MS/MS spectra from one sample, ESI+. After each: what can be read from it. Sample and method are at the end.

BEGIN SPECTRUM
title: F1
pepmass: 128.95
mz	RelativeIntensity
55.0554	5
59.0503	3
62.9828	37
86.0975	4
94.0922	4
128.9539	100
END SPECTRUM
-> Not annotated. tR 1399 s.

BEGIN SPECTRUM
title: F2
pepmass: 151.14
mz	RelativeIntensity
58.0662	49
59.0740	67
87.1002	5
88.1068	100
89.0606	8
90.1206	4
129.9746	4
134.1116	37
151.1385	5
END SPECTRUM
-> Not annotated. tR 1399 s.

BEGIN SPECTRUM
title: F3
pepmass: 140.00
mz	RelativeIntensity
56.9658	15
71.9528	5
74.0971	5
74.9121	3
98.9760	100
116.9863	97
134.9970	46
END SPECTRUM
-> Reads as inorganic or metal-containing ion. tR 1401 s.

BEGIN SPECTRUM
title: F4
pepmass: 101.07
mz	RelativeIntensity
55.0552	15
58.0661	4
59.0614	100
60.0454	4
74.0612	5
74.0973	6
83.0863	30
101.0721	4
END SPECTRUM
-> By mass alone: 59.0614 C2H7N2+, 55.0552 C4H7+. tR 1401 s.

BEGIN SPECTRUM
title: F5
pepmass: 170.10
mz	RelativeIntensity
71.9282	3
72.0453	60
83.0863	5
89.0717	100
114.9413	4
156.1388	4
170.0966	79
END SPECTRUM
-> Not annotated. tR 1405 s.

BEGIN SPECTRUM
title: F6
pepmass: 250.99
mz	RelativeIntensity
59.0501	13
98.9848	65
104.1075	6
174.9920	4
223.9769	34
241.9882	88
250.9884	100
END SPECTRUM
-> Reads as inorganic or metal-containing ion. tR 1407 s.

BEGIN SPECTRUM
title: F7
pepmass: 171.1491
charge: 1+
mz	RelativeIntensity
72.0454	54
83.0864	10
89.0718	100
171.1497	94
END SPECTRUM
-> By mass alone: 89.0718 C3H9N2O+, 83.0864 C6H11+, 72.0454 C3H6NO+. tR 1407 s.

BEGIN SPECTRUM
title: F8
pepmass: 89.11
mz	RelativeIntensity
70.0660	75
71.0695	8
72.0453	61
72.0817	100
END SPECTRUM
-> By mass alone: 72.0817 C4H10N+. tR 1409 s.

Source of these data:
Sample origin: Solirubrobacter_sp
Mass spectrometer: Q Exactive
Preparation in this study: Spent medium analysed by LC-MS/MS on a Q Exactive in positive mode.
Run details: treatment: bacterial isolate incubation in plant exudates; method: Q Exactive, positive mode, LC-MS/MS; material: spent medium; strain: URHD0082
Data set: Avena isolates exudates uptake
